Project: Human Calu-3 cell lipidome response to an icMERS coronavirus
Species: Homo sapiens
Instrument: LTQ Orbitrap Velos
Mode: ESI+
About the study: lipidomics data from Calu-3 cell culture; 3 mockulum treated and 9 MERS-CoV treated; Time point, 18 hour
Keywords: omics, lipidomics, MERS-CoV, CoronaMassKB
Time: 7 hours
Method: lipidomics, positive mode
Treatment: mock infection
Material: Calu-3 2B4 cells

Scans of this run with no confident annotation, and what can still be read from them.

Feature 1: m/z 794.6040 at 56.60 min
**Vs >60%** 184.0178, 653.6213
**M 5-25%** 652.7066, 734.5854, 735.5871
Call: Best ion formula, uncertain: C46H85NO7P+. A better scan would help confirm this. Much of the strong signal is not assigned to this ion.

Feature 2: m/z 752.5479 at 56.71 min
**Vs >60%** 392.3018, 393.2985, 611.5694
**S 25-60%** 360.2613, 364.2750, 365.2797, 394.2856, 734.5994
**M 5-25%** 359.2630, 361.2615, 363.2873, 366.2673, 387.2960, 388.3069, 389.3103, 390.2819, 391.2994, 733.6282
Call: Best ion formula, uncertain: C43H77NO7P+. What was isolated is the M+2 isotope of that ion. (p = 0.62)

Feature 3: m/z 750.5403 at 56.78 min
**Vs >60%** 364.2798, 392.3066
**S 25-60%** 359.2855
**M 5-25%** 387.2920 [C28H37N+•], 732.5860
**W <5%** 184.0369 [C4H11NO5P+], 390.3067, 609.5786
Call: Best ion formula, uncertain: C43H77NO7P+. (p = 0.54)

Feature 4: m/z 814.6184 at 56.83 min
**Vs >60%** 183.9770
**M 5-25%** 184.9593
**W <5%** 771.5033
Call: Best ion formula, uncertain: C46H87NO8P+. What was isolated is the M+2 isotope of that ion. (p = 0.58)

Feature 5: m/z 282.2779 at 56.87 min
**Vs >60%** 97.1011 [C7H13+ (loss of C11H23NO)], 135.1170 [C10H15+ (loss of C8H21NO)], 282.2795 [precursor]
**S 25-60%** 95.0854 [C7H11+ (loss of C11H25NO)], 97.0647 [C6H9O+ (loss of C12H27N)], 100.0756 [C5H10NO+ (loss of C13H26)], 107.0855 [C8H11+ (loss of C10H25NO)], 109.1011 [C8H13+ (loss of C10H23NO)], 111.0805 [C7H11O+ (loss of C11H25N)], 111.1168 [C8H15+ (loss of C10H21NO)], 114.0914 [C6H12NO+ (loss of C12H24)], 121.1013 [C9H13+ (loss of C9H23NO)], 125.0963 [C8H13O+ (loss of C10H23N)], 128.1071 [C7H14NO+ (loss of C11H22)], 139.1120 [C9H15O+ (loss of C9H21N)], 149.1327 [C11H17+ (loss of C7H19NO)], 163.1484, 247.2424 [C18H31+ (loss of H2O + NH3)], 265.2530 [C18H33O+ (loss of NH3)]
**M 5-25%** 93.0697 [C7H9+ (loss of C11H27NO)], 123.1169 [C9H15+ (loss of C9H21NO)], 125.1326 [C9H17+ (loss of C9H19NO)], 137.1326 [C10H17+ (loss of C8H19NO)], 142.1229 [C8H16NO+ (loss of C10H20)], 151.1485 [C11H19+ (loss of C7H17NO)], 153.1277 [C10H17O+ (loss of C8H19N)], 156.1385 [C9H18NO+ (loss of C9H18)], 165.1637 [C12H21+ (loss of C6H15NO)], 167.1431 [C11H19O+ (loss of C7H17N)], 170.1542 [C10H20NO+ (loss of C8H16)], 177.1640, 181.1587 [C12H21O+ (loss of C6H15N)], 184.1700 [C11H22NO+ (loss of C7H14)], 191.1797, 205.1950 [C15H25+ (loss of C3H11NO)], 240.2688 [C16H34N+ (loss of C2H2O)]
Call: Likely formula C18H35NO ([M+H]+, ion C18H36NO+). (p = 0.80)

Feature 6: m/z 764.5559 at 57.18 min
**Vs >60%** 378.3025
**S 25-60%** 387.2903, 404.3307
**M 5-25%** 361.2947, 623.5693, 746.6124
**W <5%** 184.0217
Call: Ion formula C44H79NO7P+; adduct and structure open. A better scan would help confirm this.

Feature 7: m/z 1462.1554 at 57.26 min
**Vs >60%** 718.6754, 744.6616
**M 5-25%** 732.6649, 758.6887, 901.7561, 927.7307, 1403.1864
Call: Best ion formula, uncertain: C80H164N2NaO14P2+. Another ion of the same compound would help confirm this. Much of the strong signal is not assigned to this ion.

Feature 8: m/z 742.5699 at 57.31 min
**Vs >60%** 683.4988 [C37H73NaO7P+ (loss of C3H9N)]
**S 25-60%** 537.5241 [C35H69O3+], 742.5726 [precursor]
**M 5-25%** 146.9820 [C2H5NaO4P+], 184.0735, 559.5066
Call: Likely formula C40H82NO7P ([M+Na]+, ion C40H82NNaO7P+). Class: Glycerophospholipids. (p = 0.95)
